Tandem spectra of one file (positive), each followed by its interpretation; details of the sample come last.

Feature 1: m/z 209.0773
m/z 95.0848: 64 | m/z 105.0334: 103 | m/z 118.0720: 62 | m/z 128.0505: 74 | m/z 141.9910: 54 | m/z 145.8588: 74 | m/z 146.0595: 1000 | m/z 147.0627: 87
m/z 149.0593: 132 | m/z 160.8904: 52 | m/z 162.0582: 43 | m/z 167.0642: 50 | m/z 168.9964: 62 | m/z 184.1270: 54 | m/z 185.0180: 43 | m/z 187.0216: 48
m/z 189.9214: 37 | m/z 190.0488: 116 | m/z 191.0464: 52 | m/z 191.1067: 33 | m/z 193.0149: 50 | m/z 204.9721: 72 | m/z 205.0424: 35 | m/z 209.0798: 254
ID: Best ion formula, uncertain: C9H14NaO4+. A better scan would help confirm this. Some main peaks are unassigned, so the spectrum may be mixed. RT = 45 s

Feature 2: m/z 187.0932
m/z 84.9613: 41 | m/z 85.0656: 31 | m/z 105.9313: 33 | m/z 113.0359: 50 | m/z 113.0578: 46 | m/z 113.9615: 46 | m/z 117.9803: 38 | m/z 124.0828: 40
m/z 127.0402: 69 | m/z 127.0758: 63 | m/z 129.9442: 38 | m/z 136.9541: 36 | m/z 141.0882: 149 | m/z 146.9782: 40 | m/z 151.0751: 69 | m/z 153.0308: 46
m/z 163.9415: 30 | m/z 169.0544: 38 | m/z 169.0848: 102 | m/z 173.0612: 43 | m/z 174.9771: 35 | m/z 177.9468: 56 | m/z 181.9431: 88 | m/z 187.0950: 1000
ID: Best ion formula, uncertain: C7H16NaO4+. This ion alone may not settle the call. RT = 48 s

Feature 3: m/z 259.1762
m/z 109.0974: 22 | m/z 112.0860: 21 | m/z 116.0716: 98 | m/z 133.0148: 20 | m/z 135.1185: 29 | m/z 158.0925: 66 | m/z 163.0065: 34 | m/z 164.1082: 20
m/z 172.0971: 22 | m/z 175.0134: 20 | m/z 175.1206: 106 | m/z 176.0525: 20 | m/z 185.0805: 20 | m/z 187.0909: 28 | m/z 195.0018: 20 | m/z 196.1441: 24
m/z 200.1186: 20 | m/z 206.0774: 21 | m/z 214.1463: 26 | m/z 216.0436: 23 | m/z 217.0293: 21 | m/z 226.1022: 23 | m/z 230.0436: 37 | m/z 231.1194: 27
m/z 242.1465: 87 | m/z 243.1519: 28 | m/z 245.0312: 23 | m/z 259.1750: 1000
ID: Best ion formula, uncertain: C11H23N4O3+. RT = 39 s

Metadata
Sample origin: Homo sapiens
Mass spectrometer: maXis
Sample metadata: material: feces
Title: Danone fermentation study
Repository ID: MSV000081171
